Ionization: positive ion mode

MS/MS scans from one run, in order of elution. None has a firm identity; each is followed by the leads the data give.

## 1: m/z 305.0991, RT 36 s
• 58.066 (I=5) = C3H8N+
• 86.097 (I=9) = C5H12N+
• 92.983 (I=17) = C2H5S2+
• 95.049 (I=7) = C6H7O+
• 102.055 (I=10) = C4H8NO2+
• 110.097 (I=21) = C7H12N+
• 111.044 (I=7) = C6H7O2+
• 118.032 (I=16) = C4H8NOS+
• 125.006 (I=6) = C6H5OS+
• 131.994 (I=17) = C4H6NS2+
• 138.092 (I=50) = C8H12NO+
• 139.095 (I=4)
• 143.016 (I=23) = C6H7O2S+
• 147.989 (I=56) = C4H6NOS2+
• 150.004 (I=100) = C4H8NOS2+
• 151.008 (I=6)
• 152.000 (I=7)
• 187.144 (I=6) = C9H19N2O2+
-> Ion formula probably C12H21N2O3S2+.

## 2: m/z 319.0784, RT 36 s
• 86.097 (I=30) = C5H12N+
• 95.049 (I=16) = C6H7O+
• 101.060 (I=10) = C5H9O2+
• 110.097 (I=91) = C7H12N+
• 111.044 (I=38) = C6H7O2+
• 119.994 (I=89) = C3H6NS2+
• 125.006 (I=17) = C6H5OS+
• 138.092 (I=100) = C8H12NO+
• 143.118 (I=11) = C7H15N2O+
• 146.082 (I=47) = C6H12NO3+
• 147.085 (I=18)
• 147.989 (I=11) = C4H6NOS2+
• 152.017 (I=30) = C7H6NOS+
• 163.984 (I=32) = C4H6NO2S2+
• 181.056 (I=17) = C9H11NOS+•
• 201.124 (I=30) = C9H17N2O3+
• 212.020 (I=21) = C9H10NOS2+
• 301.119 (I=10)
-> Ion formula probably C12H19N2O4S2+.

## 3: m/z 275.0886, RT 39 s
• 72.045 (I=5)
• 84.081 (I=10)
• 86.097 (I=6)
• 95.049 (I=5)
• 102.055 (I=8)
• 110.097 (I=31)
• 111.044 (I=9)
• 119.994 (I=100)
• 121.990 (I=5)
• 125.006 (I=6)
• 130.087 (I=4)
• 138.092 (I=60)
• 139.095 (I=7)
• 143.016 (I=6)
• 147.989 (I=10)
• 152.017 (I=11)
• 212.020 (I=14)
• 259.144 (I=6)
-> Formula candidates: C11H19N2O2S2+ 0.51. The first would be C11H18N2O2S2 as [M+H]+. If C11H19N2O2S2+: main product ions: 212.020 C9H10NOS2+, 152.017 C7H6NOS+, 147.989 C4H6NOS2+, 143.016 C6H7O2S+, 138.092 C8H12NO+, 130.087 C6H12NO2+, 125.006 C6H5OS+, 119.994 C3H6NS2+, 111.044 C6H7O2+, 110.097 C7H12N+, 102.055 C4H8NO2+, 95.049 C6H7O+, 86.097 C5H12N+, 84.081 C5H10N+, 72.045 C3H6NO+.

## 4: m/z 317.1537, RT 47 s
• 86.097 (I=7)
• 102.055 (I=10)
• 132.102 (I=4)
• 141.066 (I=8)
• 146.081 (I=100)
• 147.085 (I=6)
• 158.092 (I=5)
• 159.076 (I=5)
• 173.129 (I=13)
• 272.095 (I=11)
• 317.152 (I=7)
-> Losses from the precursor: C2H7N to 272.095. Formula candidates: C14H25N2O4S+ 0.69. The first would be C14H24N2O4S as [M+H]+. If C14H25N2O4S+: main product ions: 272.095 C12H18NO4S+, 173.129 C8H17N2O2+, 159.076 C6H11N2O3+, 146.081 C6H12NO3+, 141.066 C6H9N2O2+, 132.102 C6H14NO2+, 102.055 C4H8NO2+, 86.097 C5H12N+.

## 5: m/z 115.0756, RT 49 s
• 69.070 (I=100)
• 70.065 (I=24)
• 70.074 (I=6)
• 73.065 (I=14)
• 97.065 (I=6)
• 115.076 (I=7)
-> Losses from the precursor: C2H2O to 73.065, CH2O2 to 69.070. Fragments with one fitting formula: 97.065 C6H9O+, 73.065 C4H9O+, 70.065 C4H8N+, 69.070 C5H9+. Often a marker: 70.065 (proline immonium); isomers are possible.

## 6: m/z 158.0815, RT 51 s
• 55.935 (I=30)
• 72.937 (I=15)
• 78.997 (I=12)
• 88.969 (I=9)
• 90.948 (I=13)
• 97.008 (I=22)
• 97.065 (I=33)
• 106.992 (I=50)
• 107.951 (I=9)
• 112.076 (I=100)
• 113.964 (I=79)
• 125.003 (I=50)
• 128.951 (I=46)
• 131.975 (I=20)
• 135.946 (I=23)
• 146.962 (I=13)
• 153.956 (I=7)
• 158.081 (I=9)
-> Ion C7H12NO3+, likely [M+H]+ of C7H11NO3; structure open. Much of the strong signal is not assigned to this ion.

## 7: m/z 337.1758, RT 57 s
• 55.055 (I=4) = C4H7+
• 70.065 (I=6) = C4H8N+
• 84.081 (I=7) = C5H10N+
• 96.044 (I=10) = C5H6NO+
• 101.060 (I=9) = C5H9O2+
• 111.044 (I=4) = C6H7O2+
• 120.081 (I=9) = C8H10N+
• 130.087 (I=9) = C6H12NO2+
• 142.087 (I=9) = C7H12NO2+
• 190.087 (I=8) = C11H12NO2+
• 191.118 (I=23) = C11H15N2O+
• 192.122 (I=3)
• 196.097 (I=11) = C10H14NO3+
• 197.101 (I=4)
• 208.097 (I=8) = C11H14NO3+
• 235.108 (I=9) = C12H15N2O3+
• 237.123 (I=8) = C12H17N2O3+
• 337.176 (I=100) = precursor
-> Ion formula probably C17H25N2O5+. This ion alone may not settle the call.

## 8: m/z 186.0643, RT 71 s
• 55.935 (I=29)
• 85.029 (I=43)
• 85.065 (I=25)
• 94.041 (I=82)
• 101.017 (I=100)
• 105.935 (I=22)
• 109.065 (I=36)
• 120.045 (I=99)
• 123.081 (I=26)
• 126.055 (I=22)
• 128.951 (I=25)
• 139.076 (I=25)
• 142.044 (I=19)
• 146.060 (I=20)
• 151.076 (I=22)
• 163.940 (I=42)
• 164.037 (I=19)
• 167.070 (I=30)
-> Fragments with one fitting formula: 126.055 C6H8NO2+, 123.081 C8H11O+, 109.065 C7H9O+.

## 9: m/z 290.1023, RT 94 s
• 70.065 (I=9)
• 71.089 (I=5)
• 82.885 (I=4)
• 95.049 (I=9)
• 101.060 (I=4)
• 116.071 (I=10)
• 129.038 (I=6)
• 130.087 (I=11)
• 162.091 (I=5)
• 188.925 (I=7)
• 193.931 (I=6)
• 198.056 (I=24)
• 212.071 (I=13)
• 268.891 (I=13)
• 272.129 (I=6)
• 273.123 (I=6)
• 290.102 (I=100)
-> Fragments with one fitting formula: 116.071 C5H10NO2+, 101.060 C5H9O2+, 95.049 C6H7O+, 70.065 C4H8N+. Often a marker: 70.065 (proline immonium); isomers are possible.

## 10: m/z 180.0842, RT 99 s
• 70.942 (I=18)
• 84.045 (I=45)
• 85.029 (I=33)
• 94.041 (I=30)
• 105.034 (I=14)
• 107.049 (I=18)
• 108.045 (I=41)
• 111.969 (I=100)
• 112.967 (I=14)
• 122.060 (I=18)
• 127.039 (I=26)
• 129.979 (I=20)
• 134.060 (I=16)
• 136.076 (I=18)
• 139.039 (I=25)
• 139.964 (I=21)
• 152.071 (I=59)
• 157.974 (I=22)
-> No confident match or formula.

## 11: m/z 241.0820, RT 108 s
• 86.097 (I=8)
• 87.044 (I=22) = C4H7O2+
• 99.044 (I=8) = C5H7O2+
• 134.097 (I=15) = C9H12N+
• 137.035 (I=10) = C6H5N2O2+
• 138.019 (I=13) = C6H4NO3+
• 142.948 (I=7)
• 143.107 (I=7)
• 178.087 (I=12)
• 197.129 (I=10)
• 200.092 (I=8)
• 206.082 (I=7)
• 223.061 (I=7)
• 223.071 (I=55) = C10H11N2O4+
• 223.096 (I=8)
• 224.055 (I=100) = C10H10NO5+
• 224.092 (I=11)
• 225.059 (I=11)
-> Ion C10H13N2O5+, likely [M+H]+ of C10H12N2O5; structure open. This scan alone may not settle the call.

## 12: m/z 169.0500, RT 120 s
• 81.070 (I=40) = C6H9+
• 95.086 (I=14)
• 100.076 (I=13)
• 107.086 (I=13)
• 109.029 (I=37) = C6H5O2+
• 109.065 (I=69)
• 111.044 (I=33) = C6H7O2+
• 123.081 (I=37)
• 123.117 (I=14)
• 124.076 (I=13)
• 126.031 (I=23) = C6H6O3+•
• 127.039 (I=11) = C6H7O3+
• 140.107 (I=12)
• 141.055 (I=100) = C7H9O3+
• 151.075 (I=19)
• 152.071 (I=17)
• 155.034 (I=22) = C7H7O4+
• 169.050 (I=49) = precursor
-> Ion formula probably C8H9O4+.

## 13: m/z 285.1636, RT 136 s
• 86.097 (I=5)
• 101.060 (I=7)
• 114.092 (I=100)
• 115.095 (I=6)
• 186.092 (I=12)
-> Fragments with one fitting formula: 114.092 C6H12NO+, 101.060 C5H9O2+. Formula candidates: C14H25N2O2S+ 0.21.

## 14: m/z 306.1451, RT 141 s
• 70.065 (I=6) = C4H8N+
• 80.050 (I=12) = C5H6N+
• 96.044 (I=5) = C5H6NO+
• 101.023 (I=6) = C4H5O3+
• 101.060 (I=12) = C5H9O2+
• 116.071 (I=8) = C5H10NO2+
• 127.050 (I=4) = C5H7N2O2+
• 149.096 (I=5) = C10H13O+
• 180.102 (I=100) = C10H14NO2+
• 181.106 (I=11)
• 188.075 (I=4)
• 207.138 (I=10) = C13H19O2+
• 229.050 (I=7)
• 233.045 (I=4)
• 247.060 (I=21)
-> Ion formula probably C15H20N3O4+.
Chance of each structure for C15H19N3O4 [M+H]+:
  12% Cc1cn(C2CC(Cn3cccc3)C(CO)O2)c(=O)[nH]c1=O (in silico)
  88% other

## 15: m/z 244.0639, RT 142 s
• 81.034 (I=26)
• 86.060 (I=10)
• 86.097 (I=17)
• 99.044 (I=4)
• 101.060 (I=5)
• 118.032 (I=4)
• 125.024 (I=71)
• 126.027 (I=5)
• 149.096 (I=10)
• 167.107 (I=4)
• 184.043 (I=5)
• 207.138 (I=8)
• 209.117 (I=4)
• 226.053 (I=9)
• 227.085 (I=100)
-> Fragments with one fitting formula: 149.096 C10H13O+, 125.024 C6H5O3+, 86.097 C5H12N+, 86.060 C4H8NO+, 81.034 C5H5O+. Often a marker: 86.097 (leucine or isoleucine immonium); isomers are possible.

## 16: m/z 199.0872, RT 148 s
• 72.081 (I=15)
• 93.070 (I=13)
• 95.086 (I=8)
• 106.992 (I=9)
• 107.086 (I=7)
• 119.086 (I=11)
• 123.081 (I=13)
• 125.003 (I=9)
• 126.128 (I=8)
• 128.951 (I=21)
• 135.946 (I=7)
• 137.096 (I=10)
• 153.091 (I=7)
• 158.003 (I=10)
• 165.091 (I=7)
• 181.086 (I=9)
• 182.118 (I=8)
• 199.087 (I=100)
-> Fragments with one fitting formula: 137.096 C9H13O+, 123.081 C8H11O+, 119.086 C9H11+, 107.086 C8H11+, 95.086 C7H11+, 93.070 C7H9+.

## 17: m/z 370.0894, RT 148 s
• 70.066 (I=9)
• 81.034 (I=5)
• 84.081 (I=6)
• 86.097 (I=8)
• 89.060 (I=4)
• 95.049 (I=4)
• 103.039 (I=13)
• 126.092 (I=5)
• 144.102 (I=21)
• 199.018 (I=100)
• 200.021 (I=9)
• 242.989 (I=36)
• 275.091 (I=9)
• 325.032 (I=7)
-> Formula candidates: C15H20N3O4S2+ 0.61; C12H21NO10P+ 0.19; C17H17NNaO7+ 0.17. The first would be C15H19N3O4S2 as [M+H]+. If C15H20N3O4S2+: fragment formulas: 325.032 C13H13N2O4S2+, 242.989 C8H7N2O3S2+, 144.102 C7H14NO2+, 126.092 C7H12NO+, 103.039 C4H7O3+, 95.049 C6H7O+, 86.097 C5H12N+, 84.081 C5H10N+, 81.034 C5H5O+, 70.066 C4H8N+.

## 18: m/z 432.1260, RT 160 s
• 70.065 (I=6) = C4H8N+
• 84.045 (I=14) = C4H6NO+
• 86.097 (I=13) = C5H12N+
• 88.022 (I=100) = C3H6NS+
• 116.017 (I=19) = C4H6NOS+
• 126.001 (I=9) = C5H4NOS+
• 144.012 (I=6) = C5H6NO2S+
• 172.006 (I=48) = C6H6NO3S+
• 197.039 (I=6)
• 199.054 (I=14)
• 200.002 (I=10) = C7H6NO4S+
• 215.049 (I=9)
• 243.043 (I=35) = C9H11N2O4S+
• 261.054 (I=62) = C9H13N2O5S+
• 262.058 (I=6)
• 287.016 (I=14) = C10H11N2O4S2+
• 305.026 (I=53) = C10H13N2O5S2+
• 387.068 (I=13) = C15H19N2O6S2+
-> Ion formula probably C17H26N3O6S2+.

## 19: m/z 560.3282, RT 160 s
• 69.034 (I=19) = C4H5O+
• 70.065 (I=41)
• 72.081 (I=33)
• 73.029 (I=9) = C3H5O2+
• 84.045 (I=11)
• 84.081 (I=22)
• 86.096 (I=60)
• 87.044 (I=49) = C4H7O2+
• 89.060 (I=100) = C4H9O2+
• 91.889 (I=14)
• 95.049 (I=9) = C6H7O+
• 99.044 (I=26) = C5H7O2+
• 110.072 (I=11)
• 111.044 (I=12) = C6H7O2+
• 120.081 (I=14)
• 125.060 (I=13) = C7H9O2+
• 133.086 (I=44) = C6H13O3+
• 136.076 (I=14)
-> The ion is C24H50NO13+. This scan alone may not settle the call.

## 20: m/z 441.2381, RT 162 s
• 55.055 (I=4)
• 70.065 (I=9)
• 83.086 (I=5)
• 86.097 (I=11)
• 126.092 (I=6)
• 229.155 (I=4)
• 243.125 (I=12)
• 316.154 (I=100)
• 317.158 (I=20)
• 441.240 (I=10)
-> Formula candidates: C25H33N2O5+ 0.57. If C25H33N2O5+: peaks explained: 316.154 C18H22NO4+, 229.155 C11H21N2O3+, 126.092 C7H12NO+, 86.097 C5H12N+, 83.086 C6H11+, 70.065 C4H8N+, 55.055 C4H7+.

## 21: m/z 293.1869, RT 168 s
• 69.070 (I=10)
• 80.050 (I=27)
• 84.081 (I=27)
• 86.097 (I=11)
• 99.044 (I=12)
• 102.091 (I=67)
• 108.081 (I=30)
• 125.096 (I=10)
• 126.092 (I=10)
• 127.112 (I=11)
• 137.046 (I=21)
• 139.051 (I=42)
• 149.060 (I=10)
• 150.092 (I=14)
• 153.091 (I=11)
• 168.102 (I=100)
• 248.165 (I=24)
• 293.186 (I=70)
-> Losses from the precursor: CH3NO to 248.165. Formula candidates: C16H25N2O3+ 0.74. The first would be C16H24N2O3 as [M+H]+. If C16H25N2O3+: fragment formulas: 248.165 C15H22NO2+, 168.102 C9H14NO2+, 153.091 C9H13O2+, 150.092 C9H12NO+, 149.060 C9H9O2+, 139.051 C6H7N2O2+, 127.112 C8H15O+, 126.092 C7H12NO+, 125.096 C8H13O+, 108.081 C7H10N+, 102.091 C5H12NO+, 99.044 C5H7O2+, 86.097 C5H12N+, 84.081 C5H10N+, 80.050 C5H6N+, 69.070 C5H9+.

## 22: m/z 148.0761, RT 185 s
• 56.050 (I=8) = C3H6N+
• 84.045 (I=43) = C4H6NO+
• 84.081 (I=13)
• 91.054 (I=6) = C7H7+
• 93.070 (I=8) = C7H9+
• 102.055 (I=13)
• 104.053 (I=6)
• 105.034 (I=29) = C7H5O+
• 105.070 (I=10) = C8H9+
• 107.086 (I=10)
• 119.086 (I=7)
• 120.081 (I=7) = C8H10N+
• 121.101 (I=7)
• 130.050 (I=12)
• 130.066 (I=11) = C9H8N+
• 130.086 (I=7)
• 132.004 (I=6)
• 148.076 (I=100) = precursor
-> Ion formula probably C9H10NO+.

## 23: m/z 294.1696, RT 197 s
• 71.049 (I=15) = C4H7O+
• 93.070 (I=19) = C7H9+
• 95.086 (I=30) = C7H11+
• 99.044 (I=20) = C5H7O2+
• 100.076 (I=100) = C5H10NO+
• 105.070 (I=13) = C8H9+
• 107.086 (I=30) = C8H11+
• 109.065 (I=13) = C7H9O+
• 109.101 (I=16) = C8H13+
• 119.086 (I=14) = C9H11+
• 121.101 (I=13) = C9H13+
• 123.081 (I=24) = C8H11O+
• 125.096 (I=20) = C8H13O+
• 149.096 (I=13) = C10H13O+
• 167.143 (I=14) = C11H19O+
• 168.102 (I=26) = C9H14NO2+
• 267.113 (I=21)
• 277.141 (I=15)
-> Ion formula probably C16H24NO4+.

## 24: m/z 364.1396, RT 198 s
• 119.049 (I=26) = C8H7O+
• 123.044 (I=22) = C7H7O2+
• 147.044 (I=29) = C9H7O2+
• 150.092 (I=37) = C9H12NO+
• 160.076 (I=59) = C10H10NO+
• 165.055 (I=63) = C9H9O3+
• 168.102 (I=41) = C9H14NO2+
• 178.087 (I=23) = C10H12NO2+
• 179.118 (I=29)
• 180.102 (I=29) = C10H14NO2+
• 239.139 (I=19)
• 241.085 (I=23) = C15H13O3+
• 275.175 (I=28)
• 283.096 (I=100) = C17H15O4+
• 303.171 (I=42)
• 311.091 (I=23) = C18H15O5+
• 321.181 (I=58)
• 329.102 (I=80) = C18H17O6+
-> Ion formula probably C18H22NO7+.

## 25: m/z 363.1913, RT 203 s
• 81.034 (I=4) = C5H5O+
• 220.097 (I=18) = C12H14NO3+
• 238.107 (I=100) = C12H16NO4+
• 239.111 (I=15)
-> Ion formula probably C19H27N2O5+.
Chance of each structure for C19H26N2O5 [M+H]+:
  10% O=C(NC1CCCCC1)NC1C2COC(O2)C(Oc2ccccc2)C1O
  90% other
